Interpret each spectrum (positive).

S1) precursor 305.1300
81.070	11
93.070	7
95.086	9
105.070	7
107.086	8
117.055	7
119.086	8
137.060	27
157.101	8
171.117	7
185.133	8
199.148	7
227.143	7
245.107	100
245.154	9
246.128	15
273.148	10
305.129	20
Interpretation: By mass alone: 171.117 C13H15+, 157.101 C12H13+, 119.086 C9H11+, 107.086 C8H11+, 105.070 C8H9+, 95.086 C7H11+, 93.070 C7H9+, 81.070 C6H9+. No confident formula. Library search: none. Retention 9.8 min.

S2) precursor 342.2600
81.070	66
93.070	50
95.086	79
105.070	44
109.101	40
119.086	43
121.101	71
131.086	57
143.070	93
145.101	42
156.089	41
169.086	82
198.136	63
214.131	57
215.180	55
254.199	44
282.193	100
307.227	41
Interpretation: By mass alone: 131.086 C10H11+, 121.101 C9H13+, 119.086 C9H11+, 109.101 C8H13+, 105.070 C8H9+, 95.086 C7H11+, 93.070 C7H9+, 81.070 C6H9+. No confident formula. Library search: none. Retention 10.5 min.

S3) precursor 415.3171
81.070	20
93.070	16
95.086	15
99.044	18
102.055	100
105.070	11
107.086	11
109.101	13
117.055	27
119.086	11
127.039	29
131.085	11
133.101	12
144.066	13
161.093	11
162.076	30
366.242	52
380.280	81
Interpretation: Neutral losses: H2O + NH3 to 380.280. Ranked ion formulas (unconfirmed): C22H43N2O5+ (89% of fragment height). The first would be C22H42N2O5 as [M+H]+. If C22H43N2O5+: fragment formulas: 380.280 C22H38NO4+, 162.076 C6H12NO4+, 144.066 C6H10NO3+, 133.101 C10H13+, 131.085 C10H11+, 127.039 C6H7O3+, 119.086 C9H11+, 117.055 C5H9O3+, 109.101 C8H13+, 107.086 C8H11+, 105.070 C8H9+, 102.055 C4H8NO2+, 99.044 C5H7O2+, 95.086 C7H11+, 93.070 C7H9+, 81.070 C6H9+. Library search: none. Retention 9.5 min.

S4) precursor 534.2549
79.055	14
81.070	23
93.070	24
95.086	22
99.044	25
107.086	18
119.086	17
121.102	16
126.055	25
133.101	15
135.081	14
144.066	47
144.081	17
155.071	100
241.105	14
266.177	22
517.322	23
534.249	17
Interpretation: Best ion formula, uncertain: C24H40NO12+. Retention 9.8 min.
Annotated peaks: 79.055 C6H7+; 81.070 C6H9+; 93.070 C7H9+; 95.086 C7H11+; 99.044 C5H7O2+; 107.086 C8H11+; 119.086 C9H11+; 121.102 C9H13+; 126.055 C6H8NO2+; 133.101 C10H13+; 135.081 C9H11O+; 144.066 C6H10NO3+; 144.081 C10H10N+; 155.071 C8H11O3+; 534.249 C24H40NO12+ precursor

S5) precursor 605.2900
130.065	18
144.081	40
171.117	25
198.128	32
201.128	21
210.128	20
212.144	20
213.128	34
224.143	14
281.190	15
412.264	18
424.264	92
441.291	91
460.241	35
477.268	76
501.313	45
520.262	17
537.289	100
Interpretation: By mass alone: 171.117 C13H15+, 144.081 C10H10N+, 130.065 C9H8N+. No confident formula. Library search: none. Retention 9.5 min.

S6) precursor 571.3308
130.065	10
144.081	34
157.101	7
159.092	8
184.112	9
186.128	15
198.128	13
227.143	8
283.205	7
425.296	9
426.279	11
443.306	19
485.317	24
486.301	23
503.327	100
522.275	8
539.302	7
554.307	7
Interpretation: By mass alone: 159.092 C10H11N2+, 157.101 C12H13+, 144.081 C10H10N+, 130.065 C9H8N+. Ranked ion formulas (unconfirmed): C34H43N4O4+ (96% of fragment height). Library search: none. Retention 9.5 min.

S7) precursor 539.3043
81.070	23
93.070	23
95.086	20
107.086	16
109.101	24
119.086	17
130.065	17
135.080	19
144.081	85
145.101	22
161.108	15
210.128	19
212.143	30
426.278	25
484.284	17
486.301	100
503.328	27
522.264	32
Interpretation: Neutral losses: HCl to 503.328. By mass alone: 161.108 C10H13N2+, 145.101 C11H13+, 144.081 C10H10N+, 135.080 C9H11O+, 130.065 C9H8N+, 119.086 C9H11+, 109.101 C8H13+, 107.086 C8H11+, 95.086 C7H11+, 93.070 C7H9+, 81.070 C6H9+. Ranked ion formulas (unconfirmed): C21H43N6O10+ (90% of fragment height). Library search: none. Retention 9.4 min.

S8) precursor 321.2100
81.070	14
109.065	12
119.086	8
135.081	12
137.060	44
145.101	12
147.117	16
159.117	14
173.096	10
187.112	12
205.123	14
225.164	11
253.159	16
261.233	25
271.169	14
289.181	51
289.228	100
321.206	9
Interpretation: By mass alone: 159.117 C12H15+, 147.117 C11H15+, 145.101 C11H13+, 119.086 C9H11+, 109.065 C7H9O+, 81.070 C6H9+. No confident formula. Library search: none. Retention 10.0 min.

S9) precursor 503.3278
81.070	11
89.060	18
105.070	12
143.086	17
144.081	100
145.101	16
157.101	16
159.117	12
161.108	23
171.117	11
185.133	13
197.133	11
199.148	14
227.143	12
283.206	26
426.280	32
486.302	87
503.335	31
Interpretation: Best ion formula, uncertain: C32H43N2O3+. Retention 9.5 min.
Annotated peaks: 81.070 C6H9+; 105.070 C8H9+; 143.086 C11H11+; 144.081 C10H10N+; 145.101 C11H13+; 157.101 C12H13+; 159.117 C12H15+; 161.108 C10H13N2+; 171.117 C13H15+; 185.133 C14H17+; 197.133 C15H17+; 199.148 C15H19+; 227.143 C16H19O+; 283.206 C20H27O+; 426.280 C30H36NO+ loss of C2H7NO2; 486.302 C32H40NO3+ loss of NH3

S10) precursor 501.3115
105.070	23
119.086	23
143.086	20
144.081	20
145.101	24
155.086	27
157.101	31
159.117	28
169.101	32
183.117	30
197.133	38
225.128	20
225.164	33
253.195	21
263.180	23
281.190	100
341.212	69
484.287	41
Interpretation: Best ion formula, uncertain: C32H41N2O3+. Retention 9.2 min.
Annotated peaks: 105.070 C8H9+; 119.086 C9H11+; 143.086 C11H11+; 144.081 C10H10N+; 145.101 C11H13+; 155.086 C12H11+; 157.101 C12H13+; 159.117 C12H15+; 169.101 C13H13+; 183.117 C14H15+; 197.133 C15H17+; 225.128 C16H17O+; 225.164 C17H21+; 253.195 C19H25+; 263.180 C20H23+; 281.190 C20H25O+; 341.212 C22H29O3+ loss of C10H12N2; 484.287 C32H38NO3+ loss of NH3

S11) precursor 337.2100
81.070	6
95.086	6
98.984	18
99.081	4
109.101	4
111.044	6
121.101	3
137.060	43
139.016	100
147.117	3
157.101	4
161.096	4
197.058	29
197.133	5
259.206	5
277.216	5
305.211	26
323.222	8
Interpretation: By mass alone: 111.044 C6H7O2+, 95.086 C7H11+, 81.070 C6H9+. No confident formula. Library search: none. Retention 10.5 min.

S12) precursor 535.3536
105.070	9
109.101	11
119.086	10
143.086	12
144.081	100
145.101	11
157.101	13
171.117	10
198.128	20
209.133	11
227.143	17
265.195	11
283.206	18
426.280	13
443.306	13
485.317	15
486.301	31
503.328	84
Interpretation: Best ion formula, uncertain: C33H47N2O4+. Retention 9.3 min.
Annotated peaks: 105.070 C8H9+; 109.101 C8H13+; 119.086 C9H11+; 143.086 C11H11+; 144.081 C10H10N+; 145.101 C11H13+; 157.101 C12H13+; 171.117 C13H15+; 198.128 C14H16N+; 209.133 C16H17+; 227.143 C16H19O+; 265.195 C20H25+; 283.206 C20H27O+; 426.280 C30H36NO+ loss of C3H11NO3; 443.306 C30H39N2O+ loss of C3H8O3; 485.317 C32H41N2O2+ loss of CH6O2; 486.301 C32H40NO3+ loss of CH7NO; 503.328 C32H43N2O3+ loss of CH4O

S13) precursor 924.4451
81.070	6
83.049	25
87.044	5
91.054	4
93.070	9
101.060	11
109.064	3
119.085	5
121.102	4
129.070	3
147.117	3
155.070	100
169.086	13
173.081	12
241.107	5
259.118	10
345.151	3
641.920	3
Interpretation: Best ion formula, uncertain: C42H70NO21+. Retention 10.3 min.
Annotated peaks: 81.070 C6H9+; 83.049 C5H7O+; 87.044 C4H7O2+; 91.054 C7H7+; 93.070 C7H9+; 101.060 C5H9O2+; 119.085 C9H11+; 155.070 C8H11O3+; 169.086 C9H13O3+; 173.081 C8H13O4+; 241.107 C12H17O5+; 259.118 C12H19O6+

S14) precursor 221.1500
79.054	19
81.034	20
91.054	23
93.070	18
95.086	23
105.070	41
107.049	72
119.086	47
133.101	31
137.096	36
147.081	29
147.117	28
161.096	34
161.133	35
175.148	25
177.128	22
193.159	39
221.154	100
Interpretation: By mass alone: 95.086 C7H11+. No confident formula. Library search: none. Retention 9.8 min.

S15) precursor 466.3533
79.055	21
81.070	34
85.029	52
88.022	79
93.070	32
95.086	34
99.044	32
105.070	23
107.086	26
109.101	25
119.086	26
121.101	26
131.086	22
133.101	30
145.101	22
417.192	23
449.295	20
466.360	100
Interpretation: By mass alone: 145.101 C11H13+, 133.101 C10H13+, 131.086 C10H11+, 121.101 C9H13+, 119.086 C9H11+, 109.101 C8H13+, 107.086 C8H11+, 105.070 C8H9+, 99.044 C5H7O2+, 95.086 C7H11+, 93.070 C7H9+, 85.029 C4H5O2+, 81.070 C6H9+, 79.055 C6H7+. No confident formula. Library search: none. Retention 9.5 min.

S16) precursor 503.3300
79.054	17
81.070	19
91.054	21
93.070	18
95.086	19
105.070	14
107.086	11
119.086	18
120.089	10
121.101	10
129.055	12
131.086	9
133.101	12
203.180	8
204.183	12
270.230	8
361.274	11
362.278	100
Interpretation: By mass alone: 133.101 C10H13+, 131.086 C10H11+, 129.055 C6H9O3+, 121.101 C9H13+, 119.086 C9H11+, 107.086 C8H11+, 105.070 C8H9+, 95.086 C7H11+, 93.070 C7H9+, 91.054 C7H7+, 81.070 C6H9+, 79.054 C6H7+. No confident formula. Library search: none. Retention 9.9 min.

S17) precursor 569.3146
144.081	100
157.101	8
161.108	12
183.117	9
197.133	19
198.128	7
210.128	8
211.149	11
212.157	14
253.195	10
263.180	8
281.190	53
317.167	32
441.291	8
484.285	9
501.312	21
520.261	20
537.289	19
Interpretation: Best ion formula, uncertain: C33H46ClN2O4+. Retention 9.6 min.
Annotated peaks: 144.081 C10H10N+; 157.101 C12H13+; 161.108 C10H13N2+; 183.117 C14H15+; 197.133 C15H17+; 198.128 C14H16N+; 210.128 C15H16N+; 211.149 C16H19+; 253.195 C19H25+; 263.180 C20H23+; 281.190 C20H25O+; 317.167 C20H26ClO+; 520.261 C32H39ClNO3+ loss of CH7NO; 537.289 C32H42ClN2O3+ loss of CH4O

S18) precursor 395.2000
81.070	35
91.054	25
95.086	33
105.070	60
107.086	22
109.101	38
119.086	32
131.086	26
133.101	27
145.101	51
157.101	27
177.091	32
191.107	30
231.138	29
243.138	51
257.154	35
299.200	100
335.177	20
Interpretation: By mass alone: 157.101 C12H13+, 145.101 C11H13+, 133.101 C10H13+, 131.086 C10H11+, 119.086 C9H11+, 109.101 C8H13+, 107.086 C8H11+, 105.070 C8H9+, 95.086 C7H11+, 91.054 C7H7+, 81.070 C6H9+. Ranked ion formulas (unconfirmed): C20H31N2O4S+ (96% of fragment height). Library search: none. Retention 10.6 min.

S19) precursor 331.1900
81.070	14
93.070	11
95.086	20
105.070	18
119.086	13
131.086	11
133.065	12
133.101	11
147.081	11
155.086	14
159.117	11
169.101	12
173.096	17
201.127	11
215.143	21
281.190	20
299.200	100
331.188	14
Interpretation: Best ion formula, uncertain: C18H28NaO4+. This ion alone may not settle the call. Retention 10.7 min.
Annotated peaks: 81.070 C6H9+; 93.070 C7H9+; 95.086 C7H11+; 105.070 C8H9+; 119.086 C9H11+; 131.086 C10H11+; 133.065 C9H9O+ loss of C9H19NaO3; 133.101 C10H13+ loss of C8H15NaO4; 147.081 C10H11O+ loss of C8H17NaO3; 155.086 C12H11+ loss of C6H17NaO4; 159.117 C12H15+ loss of C6H13NaO4; 169.101 C13H13+ loss of C5H15NaO4; 173.096 C12H13O+ loss of C6H15NaO3; 201.127 C14H17O+ loss of C4H11NaO3; 215.143 C15H19O+ loss of C3H9NaO3; 331.188 C18H28NaO4+ precursor

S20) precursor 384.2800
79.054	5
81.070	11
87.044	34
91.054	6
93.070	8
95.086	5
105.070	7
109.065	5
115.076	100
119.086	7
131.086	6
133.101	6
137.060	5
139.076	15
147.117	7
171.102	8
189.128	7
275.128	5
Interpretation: By mass alone: 171.102 C9H15O3+, 147.117 C11H15+, 133.101 C10H13+, 131.086 C10H11+, 119.086 C9H11+, 115.076 C6H11O2+, 109.065 C7H9O+, 105.070 C8H9+, 95.086 C7H11+, 93.070 C7H9+, 91.054 C7H7+, 87.044 C4H7O2+, 81.070 C6H9+, 79.054 C6H7+. No confident formula. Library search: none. Retention 9.2 min.

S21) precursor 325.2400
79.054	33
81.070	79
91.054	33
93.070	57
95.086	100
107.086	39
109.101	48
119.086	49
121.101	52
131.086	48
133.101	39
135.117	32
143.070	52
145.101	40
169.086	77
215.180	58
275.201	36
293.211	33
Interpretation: By mass alone: 135.117 C10H15+, 133.101 C10H13+, 121.101 C9H13+, 119.086 C9H11+, 109.101 C8H13+, 107.086 C8H11+, 95.086 C7H11+, 93.070 C7H9+, 91.054 C7H7+, 81.070 C6H9+, 79.054 C6H7+. No confident formula. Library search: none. Retention 10.5 min.

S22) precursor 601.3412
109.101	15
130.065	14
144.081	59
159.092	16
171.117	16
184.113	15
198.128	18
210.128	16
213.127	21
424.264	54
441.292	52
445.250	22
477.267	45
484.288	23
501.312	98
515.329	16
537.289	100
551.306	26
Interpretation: By mass alone: 171.117 C13H15+, 159.092 C10H11N2+, 144.081 C10H10N+, 130.065 C9H8N+, 109.101 C8H13+. Ranked ion formulas (unconfirmed): C23H49N6O12+ (100% of fragment height). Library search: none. Retention 9.3 min.

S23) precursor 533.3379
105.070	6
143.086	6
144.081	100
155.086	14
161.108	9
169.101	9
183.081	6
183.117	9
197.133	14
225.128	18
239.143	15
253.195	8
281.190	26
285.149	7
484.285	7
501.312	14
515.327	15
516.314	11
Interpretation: C33H45N2O4+; most likely C33H44N2O4 as [M+H]+. No structure assigned. Retention 9.4 min.
Annotated peaks: 105.070 C8H9+; 143.086 C11H11+; 144.081 C10H10N+; 155.086 C12H11+; 161.108 C10H13N2+; 169.101 C13H13+; 183.081 C13H11O+; 183.117 C14H15+; 197.133 C15H17+; 225.128 C16H17O+; 239.143 C17H19O+; 253.195 C19H25+; 281.190 C20H25O+; 285.149 C18H21O3+; 484.285 C32H38NO3+ loss of CH7NO; 501.312 C32H41N2O3+ loss of CH4O; 515.327 C33H43N2O3+ loss of H2O

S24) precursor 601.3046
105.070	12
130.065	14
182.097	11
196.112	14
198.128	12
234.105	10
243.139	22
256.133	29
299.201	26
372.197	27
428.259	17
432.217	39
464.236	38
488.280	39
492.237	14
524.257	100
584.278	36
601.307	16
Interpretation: Neutral losses: NH3 to 584.278. By mass alone: 130.065 C9H8N+, 105.070 C8H9+. Ranked ion formulas (unconfirmed): C31H45N4O6S+ (100% of fragment height). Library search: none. Retention 10.6 min.

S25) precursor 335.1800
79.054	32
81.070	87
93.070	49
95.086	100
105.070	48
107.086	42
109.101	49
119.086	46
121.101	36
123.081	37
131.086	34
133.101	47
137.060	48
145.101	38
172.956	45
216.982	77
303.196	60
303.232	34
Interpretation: By mass alone: 145.101 C11H13+, 133.101 C10H13+, 131.086 C10H11+, 123.081 C8H11O+, 121.101 C9H13+, 119.086 C9H11+, 109.101 C8H13+, 107.086 C8H11+, 105.070 C8H9+, 95.086 C7H11+, 93.070 C7H9+, 81.070 C6H9+, 79.054 C6H7+. No confident formula. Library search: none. Retention 10.6 min.

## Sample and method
Source given for the study: environmental samples
Mass spectrometer: Q Exactive
Setting: coral reef, Moorea
Material: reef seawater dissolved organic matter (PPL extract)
Extract: solid-phase extraction (PPL)
Title: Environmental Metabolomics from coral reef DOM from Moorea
